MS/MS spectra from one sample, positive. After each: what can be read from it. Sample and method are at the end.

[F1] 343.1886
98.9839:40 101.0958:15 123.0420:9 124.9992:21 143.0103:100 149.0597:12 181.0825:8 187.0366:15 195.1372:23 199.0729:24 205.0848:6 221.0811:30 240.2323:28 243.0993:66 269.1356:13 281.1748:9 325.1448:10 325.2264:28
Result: Ion C14H32O7P+, likely [M+H]+ of C14H31O7P; structure open. Estimated probability 0.72. RT = 7.2 min.
Fragment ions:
98.9839 = H4O4P+
101.0958 = C6H13O+
124.9992 = C2H6O4P+
143.0103 = C2H8O5P+
149.0597 = C9H9O2+ (loss of C5H23O5P)
187.0366 = C4H12O6P+ (loss of C10H20O)
195.1372 = C12H19O2+ (loss of C2H13O5P)
199.0729 = C6H16O5P+ (loss of C8H16O2)
243.0993 = C8H20O6P+ (loss of C6H12O)
Structure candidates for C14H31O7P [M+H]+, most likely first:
0.06 bis(2-butoxyethyl) 2-hydroxyethyl phosphate, CCCCOCCOP(=O)(OCCO)OCCOCCCC
0.04 1-butoxyethyl bis(1-ethoxyethyl) phosphate, CCCCOC(C)OP(=O)(OC(C)OCC)OC(C)OCC
0.90 other

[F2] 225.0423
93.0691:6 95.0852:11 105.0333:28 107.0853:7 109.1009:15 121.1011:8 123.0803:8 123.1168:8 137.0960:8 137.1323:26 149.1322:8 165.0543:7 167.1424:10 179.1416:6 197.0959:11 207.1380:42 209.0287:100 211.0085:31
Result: No annotation. RT = 8.4 min

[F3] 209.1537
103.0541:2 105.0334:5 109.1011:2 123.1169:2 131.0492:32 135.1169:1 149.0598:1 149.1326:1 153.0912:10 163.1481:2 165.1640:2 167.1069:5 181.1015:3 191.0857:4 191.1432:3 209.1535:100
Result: Ion C13H21O2+, likely [M+H]+ of C13H20O2; structure open. RT = 9.3 min

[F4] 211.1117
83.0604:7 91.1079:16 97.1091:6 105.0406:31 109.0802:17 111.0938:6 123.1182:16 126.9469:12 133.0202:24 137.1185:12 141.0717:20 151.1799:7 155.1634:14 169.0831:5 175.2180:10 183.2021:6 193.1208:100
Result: Composition C15H15O+; not identified further. This scan alone may not settle the call. Some main peaks are unassigned, so the spectrum may be mixed. RT = 10.6 min

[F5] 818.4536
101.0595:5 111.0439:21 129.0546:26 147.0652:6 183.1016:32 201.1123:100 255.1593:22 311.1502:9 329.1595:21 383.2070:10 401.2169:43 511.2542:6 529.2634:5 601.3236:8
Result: [M+NH4]+ of C40H64O16; best candidate, uncertain: O=C1CCCCC(=O)OCCCCOC(=O)CCCCC(=O)OCCCCOC(=O)CCCCC(=O)OCCCCOC(=O)CCCCC(=O)OCCCCO1. Estimated probability 0.61. RT = 11.3 min.
Fragment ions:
101.0595 = C5H9O2+
111.0439 = C6H7O2+
129.0546 = C6H9O3+
147.0652 = C6H11O4+
183.1016 = C10H15O3+
201.1123 = C10H17O4+
255.1593 = C14H23O4+
329.1595 = C16H25O7+
383.2070 = C20H31O7+
401.2169 = C20H33O8+
511.2542 = C26H39O10+
529.2634 = C26H41O11+
601.3236 = C30H49O12+
Structure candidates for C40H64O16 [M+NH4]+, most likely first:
0.61 O=C1CCCCC(=O)OCCCCOC(=O)CCCCC(=O)OCCCCOC(=O)CCCCC(=O)OCCCCOC(=O)CCCCC(=O)OCCCCO1
0.39 other

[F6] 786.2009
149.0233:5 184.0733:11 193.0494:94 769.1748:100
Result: [M+NH4]+ of C40H32O16, probably O=C1OCCOC(=O)c2ccc(cc2)C(=O)OCCOC(=O)c2ccc(cc2)C(=O)OCCOC(=O)c2ccc(cc2)C(=O)OCCOC(=O)c2ccc1cc2. Estimated probability 0.71. RT = 12.7 min.
Fragment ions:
149.0233 = C8H5O3+
184.0733 = C9H12O4+•
193.0494 = C10H9O4+
769.1748 = C40H33O16+ (loss of NH3)
Structure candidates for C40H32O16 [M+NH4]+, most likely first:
0.71 O=C1OCCOC(=O)c2ccc(cc2)C(=O)OCCOC(=O)c2ccc(cc2)C(=O)OCCOC(=O)c2ccc(cc2)C(=O)OCCOC(=O)c2ccc1cc2
0.29 other

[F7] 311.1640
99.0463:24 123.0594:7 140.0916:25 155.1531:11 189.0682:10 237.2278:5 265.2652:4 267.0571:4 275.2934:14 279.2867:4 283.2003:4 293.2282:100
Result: Composition C20H23O3+; not identified further. This scan alone may not settle the call. Some main peaks are unassigned, so the spectrum may be mixed. RT = 12.8 min

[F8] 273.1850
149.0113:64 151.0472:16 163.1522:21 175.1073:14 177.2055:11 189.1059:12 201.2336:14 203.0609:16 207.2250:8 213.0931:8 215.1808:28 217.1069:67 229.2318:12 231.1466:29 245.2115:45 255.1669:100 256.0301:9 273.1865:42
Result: Composition C18H25O2+; not identified further. This scan alone may not settle the call. Some main peaks are unassigned, so the spectrum may be mixed. RT = 13.4 min

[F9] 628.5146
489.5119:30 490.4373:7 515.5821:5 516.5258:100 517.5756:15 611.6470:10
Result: Likely inorganic or metal-containing ion. Estimated probability 0.65. RT = 13.5 min

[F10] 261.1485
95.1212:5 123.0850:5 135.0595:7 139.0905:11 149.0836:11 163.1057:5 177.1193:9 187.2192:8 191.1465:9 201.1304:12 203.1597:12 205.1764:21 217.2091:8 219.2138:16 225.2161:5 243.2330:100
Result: Composition C16H21O3+; not identified further. This scan alone may not settle the call. Some main peaks are unassigned, so the spectrum may be mixed. RT = 14.0 min

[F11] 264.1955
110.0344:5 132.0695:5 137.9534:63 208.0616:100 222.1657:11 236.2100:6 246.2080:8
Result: Composition C16H26NO2+; not identified further. This scan alone may not settle the call. Some main peaks are unassigned, so the spectrum may be mixed. RT = 14.4 min

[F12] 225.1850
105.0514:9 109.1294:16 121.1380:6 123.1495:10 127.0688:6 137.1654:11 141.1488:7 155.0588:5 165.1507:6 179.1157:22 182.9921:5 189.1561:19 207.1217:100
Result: Composition C14H25O2+; not identified further. This scan alone may not settle the call. Some main peaks are unassigned, so the spectrum may be mixed. RT = 14.7 min

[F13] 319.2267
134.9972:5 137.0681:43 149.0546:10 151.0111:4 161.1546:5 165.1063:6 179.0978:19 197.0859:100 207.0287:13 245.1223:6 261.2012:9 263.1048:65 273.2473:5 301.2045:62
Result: Composition C20H31O3+; not identified further. This scan alone may not settle the call. Some main peaks are unassigned, so the spectrum may be mixed. RT = 15.1 min

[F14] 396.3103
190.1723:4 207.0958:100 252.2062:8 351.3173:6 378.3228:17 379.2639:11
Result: Composition C23H42NO4+; not identified further. This scan alone may not settle the call. Some main peaks are unassigned, so the spectrum may be mixed. RT = 15.6 min

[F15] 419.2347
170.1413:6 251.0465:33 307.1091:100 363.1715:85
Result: [M+H]+ of C24H35O4P; a weak lead is CC(C)(C)c1ccc(OP(=O)(O)Oc2ccccc2C(C)(C)C)c(C(C)(C)C)c1 or something close to it. Likely class: Organic phosphoric acids and derivatives. Estimated probability 0.50. RT = 16.4 min.
Fragment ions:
251.0465 = C12H12O4P+ (loss of C12H24)
307.1091 = C16H20O4P+ (loss of C8H16)
363.1715 = C20H28O4P+ (loss of C4H8)
Structure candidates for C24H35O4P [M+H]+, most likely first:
0.11 CC(C)(C)c1ccc(OP(=O)(O)Oc2ccccc2C(C)(C)C)c(C(C)(C)C)c1
0.05 CC(C)(C)c1ccc(OP(=O)(O)Oc2ccc(C(C)(C)C)cc2C(C)(C)C)cc1 (in silico)
0.84 other

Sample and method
Source: Homo sapiens
Acquired on: LTQ Orbitrap Velos
Material: primary lung fibroblasts
Method: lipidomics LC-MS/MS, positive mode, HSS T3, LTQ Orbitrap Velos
Treatment: icMERS-CoV infection
Time: 0 h
Project: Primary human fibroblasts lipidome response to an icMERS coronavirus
